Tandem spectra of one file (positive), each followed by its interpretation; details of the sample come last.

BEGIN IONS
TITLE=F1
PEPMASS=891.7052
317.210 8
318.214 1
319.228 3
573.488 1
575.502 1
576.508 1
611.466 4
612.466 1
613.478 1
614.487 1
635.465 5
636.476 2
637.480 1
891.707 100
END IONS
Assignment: Tentative composition C55H96NaO7+. Retention time: 729 s.
Fragment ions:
- 319.228 = C20H31O3+
- 635.465 = C39H64NaO5+
- 636.476 = C39H65NaO5+•
- 891.707 = C55H96NaO7+ precursor

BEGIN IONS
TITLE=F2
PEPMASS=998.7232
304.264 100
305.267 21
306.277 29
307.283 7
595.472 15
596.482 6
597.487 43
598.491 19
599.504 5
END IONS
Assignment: Ion C59H101NO9P+, likely [M+H]+ of C59H100NO9P; structure open. Retention time: 579 s.
Fragment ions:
- 304.264 = C20H34NO+
- 306.277 = C20H36NO+
- 599.504 = C39H67O4+
Chance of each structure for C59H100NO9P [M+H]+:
- CCC=CCC=CCC=CCCCCCCCC(=O)NCCOP(=O)(O)OCC(COC(=O)CCCCCCCC=CCC=CCCCCC)OC(=O)CCCCCCCC=CCC=CCC=CCC: 10%
- something else: 90%

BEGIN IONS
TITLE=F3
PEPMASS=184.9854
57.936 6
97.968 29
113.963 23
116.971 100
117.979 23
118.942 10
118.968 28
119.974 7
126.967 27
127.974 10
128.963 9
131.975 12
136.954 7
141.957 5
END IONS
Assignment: Reads as inorganic or metal-containing ion. Retention time: 795 s.

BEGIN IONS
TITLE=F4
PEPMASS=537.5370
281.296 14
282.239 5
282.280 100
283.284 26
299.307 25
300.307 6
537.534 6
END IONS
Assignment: [M+H]+ of C34H68N2O2; a weak lead is N-[2-(hexadecanoylamino)ethyl]hexadecanamide, CCCCCCCCCCCCCCCC(=O)NCCNC(=O)CCCCCCCCCCCCCCC or something close to it. Retention time: 715 s.
Fragment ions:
- 281.296 = C18H37N2+
- 282.280 = C18H36NO+
- 299.307 = C18H39N2O+
- 537.534 = C34H69N2O2+ precursor
Chance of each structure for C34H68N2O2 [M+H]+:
- N-[2-(hexadecanoylamino)ethyl]hexadecanamide, CCCCCCCCCCCCCCCC(=O)NCCNC(=O)CCCCCCCCCCCCCCC: 68%
- something else: 32%

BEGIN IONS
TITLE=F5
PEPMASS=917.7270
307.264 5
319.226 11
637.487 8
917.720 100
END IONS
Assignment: Tentative composition C57H98NaO7+. Retention time: 718 s.
Fragment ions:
- 307.264 = C20H35O2+
- 917.720 = C57H98NaO7+ precursor

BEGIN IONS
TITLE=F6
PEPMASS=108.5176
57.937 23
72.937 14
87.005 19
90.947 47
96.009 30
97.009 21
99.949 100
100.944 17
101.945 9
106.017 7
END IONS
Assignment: Reads as inorganic or metal-containing ion. A better scan would help confirm this. Retention time: 795 s.

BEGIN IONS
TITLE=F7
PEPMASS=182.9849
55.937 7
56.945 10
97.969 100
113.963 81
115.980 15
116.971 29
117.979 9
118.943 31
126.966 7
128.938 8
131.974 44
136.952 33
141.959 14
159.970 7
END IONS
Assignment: Reads as inorganic or metal-containing ion. Retention time: 800 s.

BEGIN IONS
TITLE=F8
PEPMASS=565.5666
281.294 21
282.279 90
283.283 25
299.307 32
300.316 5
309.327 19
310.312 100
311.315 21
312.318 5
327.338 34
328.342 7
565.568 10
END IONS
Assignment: [M+H]+ of C36H72N2O2; probably N-[2-(hexadecanoylamino)ethyl]octadecanamide, CCCCCCCCCCCCCCCCCC(=O)NCCNC(=O)CCCCCCCCCCCCCCC or a near isomer. Retention time: 783 s.
Fragment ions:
- 281.294 = C18H37N2+
- 282.279 = C18H36NO+
- 299.307 = C18H39N2O+
- 309.327 = C20H41N2+
- 310.312 = C20H40NO+
- 327.338 = C20H43N2O+
- 565.568 = C36H73N2O2+ precursor
Chance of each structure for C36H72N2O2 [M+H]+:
- N-[2-(hexadecanoylamino)ethyl]octadecanamide, CCCCCCCCCCCCCCCCCC(=O)NCCNC(=O)CCCCCCCCCCCCCCC: 73%
- something else: 27%

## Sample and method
Instrument: maXis
Sample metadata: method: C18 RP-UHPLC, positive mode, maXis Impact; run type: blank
Data set: GFOP - Food - Plate20 fruit/veg
Repository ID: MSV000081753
